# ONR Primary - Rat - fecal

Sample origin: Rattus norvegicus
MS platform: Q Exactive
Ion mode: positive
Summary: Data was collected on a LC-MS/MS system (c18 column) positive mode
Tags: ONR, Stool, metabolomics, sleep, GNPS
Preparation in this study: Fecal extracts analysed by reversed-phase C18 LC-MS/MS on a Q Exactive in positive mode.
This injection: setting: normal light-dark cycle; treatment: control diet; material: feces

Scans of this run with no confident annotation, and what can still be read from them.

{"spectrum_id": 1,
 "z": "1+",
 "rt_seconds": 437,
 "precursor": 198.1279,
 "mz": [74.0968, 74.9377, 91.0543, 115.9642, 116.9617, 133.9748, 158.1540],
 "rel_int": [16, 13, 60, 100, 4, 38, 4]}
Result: Composition C14H16N+; not identified further. Some main peaks are unassigned, so the spectrum may be mixed.

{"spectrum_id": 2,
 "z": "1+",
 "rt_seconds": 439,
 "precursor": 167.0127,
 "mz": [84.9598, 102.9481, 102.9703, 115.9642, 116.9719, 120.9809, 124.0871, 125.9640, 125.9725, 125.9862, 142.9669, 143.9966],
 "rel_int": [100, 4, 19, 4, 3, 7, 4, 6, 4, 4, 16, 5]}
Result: Likely inorganic or metal-containing ion.

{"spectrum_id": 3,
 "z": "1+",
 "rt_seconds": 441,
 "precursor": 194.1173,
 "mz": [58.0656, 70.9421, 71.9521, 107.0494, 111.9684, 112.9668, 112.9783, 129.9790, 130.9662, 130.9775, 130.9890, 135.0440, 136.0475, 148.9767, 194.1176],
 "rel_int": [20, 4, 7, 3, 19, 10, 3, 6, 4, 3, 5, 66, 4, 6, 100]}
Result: C11H16NO2+; most likely C11H16NO2 as [M]+. No structure assigned.
Ranked candidates for C11H16NO2 [M]+: (4-carboxyphenyl)methyl-trimethylazanium, C[N+](C)(C)Cc1ccc(C(=O)O)cc1: 53%; none of these: 47%
Peak formulas, by exact mass: 58.0656: C3H8N+; 107.0494: C7H7O+; 135.0440: C8H7O2+; 194.1176: C11H16NO2+ (precursor)

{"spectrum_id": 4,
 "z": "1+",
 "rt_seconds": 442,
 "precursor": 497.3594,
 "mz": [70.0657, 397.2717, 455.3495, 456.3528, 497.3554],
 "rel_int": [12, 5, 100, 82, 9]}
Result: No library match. No formula scored well. Losses from the precursor: C2H2O to 455.3495. Low-mass fragments fit 70.0657 C4H8N+.

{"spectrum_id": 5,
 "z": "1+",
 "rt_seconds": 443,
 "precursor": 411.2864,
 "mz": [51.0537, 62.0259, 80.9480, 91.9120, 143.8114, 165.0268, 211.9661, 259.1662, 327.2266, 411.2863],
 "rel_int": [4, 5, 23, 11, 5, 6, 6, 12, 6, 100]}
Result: Best ion formula, uncertain: C25H40NaO3+. A better scan would help confirm this.

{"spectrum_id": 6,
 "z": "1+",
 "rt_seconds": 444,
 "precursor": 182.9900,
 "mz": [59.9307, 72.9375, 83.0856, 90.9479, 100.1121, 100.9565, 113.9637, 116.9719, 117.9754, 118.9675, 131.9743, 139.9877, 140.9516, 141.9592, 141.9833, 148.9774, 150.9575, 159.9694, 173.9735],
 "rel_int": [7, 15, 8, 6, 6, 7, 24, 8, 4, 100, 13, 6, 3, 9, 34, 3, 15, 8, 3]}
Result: Likely inorganic or metal-containing ion.

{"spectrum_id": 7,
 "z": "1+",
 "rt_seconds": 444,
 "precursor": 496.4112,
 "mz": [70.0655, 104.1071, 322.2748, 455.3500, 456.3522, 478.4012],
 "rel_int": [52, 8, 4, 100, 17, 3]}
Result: Best ion formula, uncertain: C28H54N3O4+. A better scan would help confirm this. Some main peaks are unassigned, so the spectrum may be mixed.

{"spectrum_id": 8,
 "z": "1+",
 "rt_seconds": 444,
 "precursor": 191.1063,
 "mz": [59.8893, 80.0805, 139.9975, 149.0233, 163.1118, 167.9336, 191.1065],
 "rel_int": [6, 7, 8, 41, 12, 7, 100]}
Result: Best ion formula, uncertain: C12H15O2+.

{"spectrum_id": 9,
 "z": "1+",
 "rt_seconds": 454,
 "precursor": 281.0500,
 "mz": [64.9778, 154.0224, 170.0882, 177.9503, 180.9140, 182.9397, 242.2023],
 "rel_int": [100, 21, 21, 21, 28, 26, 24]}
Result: Likely inorganic or metal-containing ion.

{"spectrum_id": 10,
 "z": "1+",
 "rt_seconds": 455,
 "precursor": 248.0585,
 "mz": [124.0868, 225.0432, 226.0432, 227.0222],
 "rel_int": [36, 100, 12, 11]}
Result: Likely siloxane background ion.

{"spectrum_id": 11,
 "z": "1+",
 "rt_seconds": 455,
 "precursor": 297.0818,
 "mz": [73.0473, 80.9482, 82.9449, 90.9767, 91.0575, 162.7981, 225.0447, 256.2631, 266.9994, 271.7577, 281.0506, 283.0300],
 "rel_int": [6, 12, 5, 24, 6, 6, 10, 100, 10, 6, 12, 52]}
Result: Likely metal adduct ion. A better scan would help confirm this.

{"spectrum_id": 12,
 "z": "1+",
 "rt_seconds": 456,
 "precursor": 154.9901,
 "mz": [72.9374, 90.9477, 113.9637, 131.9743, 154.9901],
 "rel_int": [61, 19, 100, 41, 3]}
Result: Likely inorganic or metal-containing ion.

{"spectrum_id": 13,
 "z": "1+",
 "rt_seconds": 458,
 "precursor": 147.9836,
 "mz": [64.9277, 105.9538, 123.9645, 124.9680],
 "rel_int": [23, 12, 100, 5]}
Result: Likely inorganic or metal-containing ion.

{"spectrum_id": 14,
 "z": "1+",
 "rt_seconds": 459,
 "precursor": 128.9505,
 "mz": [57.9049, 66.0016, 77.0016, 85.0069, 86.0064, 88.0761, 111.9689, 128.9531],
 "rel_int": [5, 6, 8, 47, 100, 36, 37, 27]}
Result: Best ion formula, uncertain: C2H3Cl2O2+. Some main peaks are unassigned, so the spectrum may be mixed.

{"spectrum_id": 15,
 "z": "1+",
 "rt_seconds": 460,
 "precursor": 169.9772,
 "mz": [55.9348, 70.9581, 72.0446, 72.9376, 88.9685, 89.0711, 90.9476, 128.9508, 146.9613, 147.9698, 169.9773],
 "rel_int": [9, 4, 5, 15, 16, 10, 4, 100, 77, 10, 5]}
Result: Likely inorganic or metal-containing ion.
